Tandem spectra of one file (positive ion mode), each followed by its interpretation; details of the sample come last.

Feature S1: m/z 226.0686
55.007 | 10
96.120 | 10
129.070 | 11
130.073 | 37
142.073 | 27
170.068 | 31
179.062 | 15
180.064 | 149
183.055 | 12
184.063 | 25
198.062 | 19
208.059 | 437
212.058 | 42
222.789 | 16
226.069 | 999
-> Ion formula probably C13H9N2O2+. What was isolated is the M+1 isotope of that ion. RT 2.3 min.

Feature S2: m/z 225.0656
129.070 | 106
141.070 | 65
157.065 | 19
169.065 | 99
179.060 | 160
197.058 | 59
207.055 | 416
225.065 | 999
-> Tentatively phenazine-1-carboxylic acid, O=C(O)c1cccc2nc3ccccc3nc12 or a related isomer (C13H8N2O2, [M+H]+). RT 2.4 min.
Peak formulas, by exact mass: 225.065: C13H9N2O2+ precursor | 207.055: C13H7N2O+ (loss of H2O) | 179.060: C12H7N2+ (loss of CH2O2) | 169.065: C12H9O+ (loss of CN2O) | 157.065: C11H9O+ (loss of C2N2O) | 141.070: C11H9+ (loss of C2N2O2) | 129.070: C10H9+ (loss of C3N2O2)
Chance of each structure for C13H8N2O2 [M+H]+: phenazine-1-carboxylic acid, O=C(O)c1cccc2nc3ccccc3nc12, p=48% | something else, p=52%

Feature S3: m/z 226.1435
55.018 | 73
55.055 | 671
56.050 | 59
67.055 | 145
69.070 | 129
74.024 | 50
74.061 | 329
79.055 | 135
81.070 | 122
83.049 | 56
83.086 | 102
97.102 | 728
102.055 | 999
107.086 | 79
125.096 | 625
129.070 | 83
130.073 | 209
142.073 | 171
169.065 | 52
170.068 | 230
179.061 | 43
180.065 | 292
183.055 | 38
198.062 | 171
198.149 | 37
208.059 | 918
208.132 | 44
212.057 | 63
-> Tentatively the lipid FA 8:1 amide of homoserine lactone (C12H19NO3, [M+H]+). RT 2.4 min.
Peak formulas, by exact mass: 129.070: C10H9+ (loss of C2H11NO3) | 125.096: C8H13O+ | 107.086: C8H11+ | 102.055: C4H8NO2+ | 97.102: C7H13+ | 83.086: C6H11+ | 83.049: C5H7O+ | 81.070: C6H9+ | 79.055: C6H7+ | 74.061: C3H8NO+ | 74.024: C2H4NO2+ | 69.070: C5H9+ | 67.055: C5H7+ | 56.050: C3H6N+ | 55.055: C4H7+ | 55.018: C3H3O+

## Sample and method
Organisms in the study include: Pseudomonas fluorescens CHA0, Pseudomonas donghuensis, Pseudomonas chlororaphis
MS platform: Q Exactive HF
Preparation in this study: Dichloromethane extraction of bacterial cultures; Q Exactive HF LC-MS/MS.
Extract: dichloromethane
Project: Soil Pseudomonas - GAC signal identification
